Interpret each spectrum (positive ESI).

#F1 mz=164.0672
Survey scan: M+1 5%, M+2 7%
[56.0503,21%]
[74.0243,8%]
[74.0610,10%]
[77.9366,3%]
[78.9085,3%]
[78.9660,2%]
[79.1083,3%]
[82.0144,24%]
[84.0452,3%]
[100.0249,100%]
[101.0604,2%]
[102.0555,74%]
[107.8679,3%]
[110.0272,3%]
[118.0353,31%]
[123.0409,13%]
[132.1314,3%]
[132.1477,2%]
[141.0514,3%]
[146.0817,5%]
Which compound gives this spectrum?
Likely magnesium adduct ion: MgC6H10N3O+. Confidence 0.50. Eluted at 12.8 min.

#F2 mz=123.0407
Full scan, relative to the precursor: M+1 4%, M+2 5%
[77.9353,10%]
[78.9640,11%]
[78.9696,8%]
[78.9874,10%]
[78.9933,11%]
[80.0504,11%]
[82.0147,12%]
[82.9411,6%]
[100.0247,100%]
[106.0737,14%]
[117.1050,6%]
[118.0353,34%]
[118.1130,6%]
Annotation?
Likely magnesium adduct ion: MgC4H7N2O+. Confidence 0.90. Eluted at 13.5 min.

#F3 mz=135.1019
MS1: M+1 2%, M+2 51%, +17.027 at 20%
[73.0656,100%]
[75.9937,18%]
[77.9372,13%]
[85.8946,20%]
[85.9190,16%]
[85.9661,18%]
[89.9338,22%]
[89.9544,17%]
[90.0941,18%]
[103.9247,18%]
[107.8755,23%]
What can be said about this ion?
C6H15O3+; most likely C6H14O3 as [M+H]+. No structure assigned. Much of the strong signal is not assigned to this ion. Eluted at 14.4 min.

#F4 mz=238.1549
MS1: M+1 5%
[56.0503,5%] C3H6N+
[58.9348,2%]
[66.9347,2%]
[67.0551,4%] C5H7+
[77.9447,2%]
[78.9003,3%]
[78.9072,2%]
[78.9894,3%]
[79.0345,2%]
[79.0392,3%]
[79.0861,2%]
[84.0815,100%] C5H10N+
[107.8771,4%]
[109.0765,89%] C6H9N2+
[110.0603,20%] C6H8NO+
[130.0865,42%] C6H12NO2+
[132.0016,3%]
[153.9422,3%]
[153.9596,4%]
[153.9748,3%]
[193.1340,3%]
[209.9212,2%]
[238.1550,97%] C12H20N3O2+ (precursor)
Identity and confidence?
Tentatively 2-amino-6-(pyridin-2-ylmethylamino)hexanoic acid, NC(CCCCNCc1ccccn1)C(=O)O or a related isomer (C12H19N3O2, [M+H]+). Confidence 0.51. Eluted at 14.7 min.
Chance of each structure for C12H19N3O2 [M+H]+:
- 2-amino-6-(pyridin-2-ylmethylamino)hexanoic acid, NC(CCCCNCc1ccccn1)C(=O)O: 39%
- something else: 61%

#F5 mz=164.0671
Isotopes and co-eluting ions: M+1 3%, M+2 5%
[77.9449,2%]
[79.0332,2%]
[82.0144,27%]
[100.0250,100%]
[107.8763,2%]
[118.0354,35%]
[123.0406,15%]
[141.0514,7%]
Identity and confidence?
Likely magnesium adduct ion: MgC6H10N3O+. Confidence 0.56. Eluted at 16.7 min.

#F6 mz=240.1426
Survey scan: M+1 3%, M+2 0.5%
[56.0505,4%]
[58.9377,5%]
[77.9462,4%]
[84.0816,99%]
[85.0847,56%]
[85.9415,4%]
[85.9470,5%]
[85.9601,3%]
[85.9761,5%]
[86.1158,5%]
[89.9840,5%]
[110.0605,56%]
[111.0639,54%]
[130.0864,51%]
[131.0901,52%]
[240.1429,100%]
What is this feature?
C12H19N2O3+; most likely C12H18N2O3 as [M+H]+. No structure assigned. The selected precursor is its M+1 isotope peak. Confidence 0.88. Eluted at 17.3 min.

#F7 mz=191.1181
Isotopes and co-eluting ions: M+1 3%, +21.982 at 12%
[105.0706,3%]
[107.8767,2%]
[115.0547,8%] C9H7+
[132.0811,3%]
[142.0651,2%]
[148.0753,18%] C9H10NO+
[160.0758,100%] C10H10NO+
[191.1178,6%] C11H15N2O+ (precursor)
What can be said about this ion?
Tentatively N-Methylserotonin, CNCCc1c[nH]c2ccc(O)cc12 or a related isomer (C11H14N2O, [M+H]+). Confidence 0.52. Eluted at 18.5 min.
Chance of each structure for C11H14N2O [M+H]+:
- N-Methylserotonin, CNCCc1c[nH]c2ccc(O)cc12: 44%
- something else: 56%

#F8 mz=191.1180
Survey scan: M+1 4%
[84.0816,4%]
[115.0546,9%] C9H7+
[117.0578,4%]
[132.0809,6%] C9H10N+
[148.0757,17%] C9H10NO+
[160.0758,100%] C10H10NO+
[191.1178,6%] C11H15N2O+ (precursor)
Best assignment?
Tentatively N-Methylserotonin, CNCCc1c[nH]c2ccc(O)cc12 or a related isomer (C11H14N2O, [M+H]+). Confidence 0.52. Eluted at 19.8 min.
Chance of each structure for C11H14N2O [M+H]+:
- N-Methylserotonin, CNCCc1c[nH]c2ccc(O)cc12: 44%
- something else: 56%

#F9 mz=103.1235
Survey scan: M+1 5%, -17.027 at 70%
[69.0707,8%]
[86.0971,100%] C5H12N+
Best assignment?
Tentatively Cadaverine, NCCCCCN or a related isomer (C5H14N2, [M+H]+). Confidence 0.59. Eluted at 21.5 min.
Chance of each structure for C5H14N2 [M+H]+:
- Cadaverine, NCCCCCN: 45%
- something else: 55%

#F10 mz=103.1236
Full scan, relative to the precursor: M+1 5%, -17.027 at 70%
[69.0708,8%]
[86.0972,100%] C5H12N+
Identity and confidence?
Tentatively Cadaverine, NCCCCCN or a related isomer (C5H14N2, [M+H]+). Likely class: Organonitrogen compounds. Confidence 0.59. Eluted at 22.8 min.
Chance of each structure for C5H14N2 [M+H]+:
- Cadaverine, NCCCCCN: 45%
- something else: 55%

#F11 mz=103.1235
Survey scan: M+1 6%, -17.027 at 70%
[69.0706,9%]
[86.0971,100%] C5H12N+
Annotation?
Tentatively Cadaverine, NCCCCCN or a related isomer (C5H14N2, [M+H]+). Likely class: Organonitrogen compounds. Confidence 0.59. Eluted at 24.1 min.
Chance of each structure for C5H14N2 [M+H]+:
- Cadaverine, NCCCCCN: 45%
- something else: 55%

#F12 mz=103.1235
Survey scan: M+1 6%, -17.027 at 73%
[69.0707,8%]
[86.0971,100%] C5H12N+
Identity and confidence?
Tentatively Cadaverine, NCCCCCN or a related isomer (C5H14N2, [M+H]+). Confidence 0.59. Eluted at 25.3 min.
Chance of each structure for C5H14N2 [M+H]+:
- Cadaverine, NCCCCCN: 45%
- something else: 55%

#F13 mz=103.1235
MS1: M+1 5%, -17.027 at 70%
[69.0707,8%]
[86.0971,100%] C5H12N+
Identity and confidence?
Tentatively Cadaverine, NCCCCCN or a related isomer (C5H14N2, [M+H]+). Confidence 0.59. Eluted at 26.6 min.
Chance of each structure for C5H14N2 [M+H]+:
- Cadaverine, NCCCCCN: 45%
- something else: 55%

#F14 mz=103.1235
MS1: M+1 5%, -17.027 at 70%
[69.0707,9%]
[86.0971,100%] C5H12N+
Best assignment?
Tentatively Cadaverine, NCCCCCN or a related isomer (C5H14N2, [M+H]+). Confidence 0.59. Eluted at 29.2 min.
Chance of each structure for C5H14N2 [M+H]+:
- Cadaverine, NCCCCCN: 45%
- something else: 55%

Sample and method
Source: Homo sapiens
Mass spectrometer: Thermo Q Exactive HF hybrid Orbitrap
Preparation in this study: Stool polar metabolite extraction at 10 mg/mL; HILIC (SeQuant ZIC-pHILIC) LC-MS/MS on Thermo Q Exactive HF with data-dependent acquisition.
Clinical group: not peanut allergic (tolerant)
Material: feces
Sample: chromatography: HILIC; SeQuant ZIC-pHILIC (150 x 2.1 mm,5um); allergic infant: Tolerant 8 yrs
Data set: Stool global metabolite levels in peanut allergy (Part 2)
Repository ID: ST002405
